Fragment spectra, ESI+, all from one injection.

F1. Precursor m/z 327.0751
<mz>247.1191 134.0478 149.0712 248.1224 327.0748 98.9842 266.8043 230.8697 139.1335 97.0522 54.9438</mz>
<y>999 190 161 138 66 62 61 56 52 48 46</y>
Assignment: Tentative composition C12H15N4O5S+. tR 1.5 min.
Peak formulas, by exact mass: 327.0748 = precursor; 247.1191 = C12H15N4O2+ (loss of SO3); 149.0712 = C8H9N2O+; 134.0478 = C7H6N2O+•

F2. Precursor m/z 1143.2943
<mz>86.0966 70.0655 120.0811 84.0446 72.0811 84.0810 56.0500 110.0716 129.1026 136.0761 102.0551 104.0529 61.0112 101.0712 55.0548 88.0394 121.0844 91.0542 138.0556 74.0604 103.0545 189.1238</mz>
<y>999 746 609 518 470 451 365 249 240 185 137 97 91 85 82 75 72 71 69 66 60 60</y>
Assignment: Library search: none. No confident formula. Low-mass fragments fit 138.0556 C7H8NO2+, 136.0761 C8H10NO+, 129.1026 C6H13N2O+, 120.0811 C8H10N+, 110.0716 C5H8N3+, 103.0545 C8H7+, 102.0551 C4H8NO2+, 101.0712 C4H9N2O+, 91.0542 C7H7+, 88.0394 C3H6NO2+, 86.0966 C5H12N+, 84.0810 C5H10N+, 84.0446 C4H6NO+, 74.0604 C3H8NO+, 72.0811 C4H10N+, 70.0655 C4H8N+, 56.0500 C3H6N+, 55.0548 C4H7+. tR 3.8 min.

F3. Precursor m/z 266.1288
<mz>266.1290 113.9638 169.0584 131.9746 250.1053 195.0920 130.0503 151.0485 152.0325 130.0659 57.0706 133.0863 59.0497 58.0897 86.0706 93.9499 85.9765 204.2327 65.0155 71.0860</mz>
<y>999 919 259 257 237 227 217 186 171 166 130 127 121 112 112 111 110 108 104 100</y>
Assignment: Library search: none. No confident formula. Low-mass fragments fit 133.0863 C6H13O3+, 130.0659 C9H8N+, 130.0503 C5H8NO3+, 71.0860 C5H11+, 59.0497 C3H7O+. tR 2.3 min.

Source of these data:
Species: Homo sapiens
Acquired on: Q Exactive
Study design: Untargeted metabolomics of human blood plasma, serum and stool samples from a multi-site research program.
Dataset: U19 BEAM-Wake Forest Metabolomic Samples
Tags: Serum, Plasma, Fecal
MassIVE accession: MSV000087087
